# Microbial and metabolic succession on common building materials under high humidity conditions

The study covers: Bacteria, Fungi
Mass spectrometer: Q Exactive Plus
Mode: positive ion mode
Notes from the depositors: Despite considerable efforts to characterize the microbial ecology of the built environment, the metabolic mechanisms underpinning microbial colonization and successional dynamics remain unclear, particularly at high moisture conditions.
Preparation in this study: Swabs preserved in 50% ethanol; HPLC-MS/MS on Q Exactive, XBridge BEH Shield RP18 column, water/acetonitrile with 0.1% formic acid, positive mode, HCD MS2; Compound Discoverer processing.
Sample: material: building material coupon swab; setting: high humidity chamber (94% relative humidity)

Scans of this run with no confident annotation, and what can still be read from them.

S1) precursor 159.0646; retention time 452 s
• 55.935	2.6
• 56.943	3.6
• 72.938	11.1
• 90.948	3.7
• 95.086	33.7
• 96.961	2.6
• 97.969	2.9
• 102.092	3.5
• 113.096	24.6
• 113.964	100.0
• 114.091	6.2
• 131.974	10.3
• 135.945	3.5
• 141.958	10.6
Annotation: Likely inorganic or metal-containing ion. This scan alone may not settle the call.

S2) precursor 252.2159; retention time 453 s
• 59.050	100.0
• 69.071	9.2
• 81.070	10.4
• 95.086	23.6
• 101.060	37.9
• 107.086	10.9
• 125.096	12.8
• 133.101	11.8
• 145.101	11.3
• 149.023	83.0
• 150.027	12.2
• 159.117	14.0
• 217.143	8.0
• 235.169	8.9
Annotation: Ion formula probably C12H30NO4+. The call may need more than this one scan.
Peak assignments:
  m/z 133.101 C10H13+ (loss of C2H17NO4)
  m/z 125.096 C8H13O+ (loss of C4H17NO3)
  m/z 107.086 C8H11+ (loss of C4H19NO4)
  m/z 101.060 C5H9O2+ (loss of C7H21NO2)
  m/z 95.086 C7H11+ (loss of C5H19NO4)
  m/z 81.070 C6H9+ (loss of C6H21NO4)
  m/z 69.071 C5H9+ (loss of C7H21NO4)
  m/z 59.050 C3H7O+ (loss of C9H23NO3)

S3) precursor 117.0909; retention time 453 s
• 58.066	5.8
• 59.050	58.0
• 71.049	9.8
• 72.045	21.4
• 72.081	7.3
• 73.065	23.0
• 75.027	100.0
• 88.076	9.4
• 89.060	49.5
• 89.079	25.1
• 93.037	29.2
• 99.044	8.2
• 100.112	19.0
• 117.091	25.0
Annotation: The ion is C6H13O2+. Much of the strong signal is not assigned to this ion.
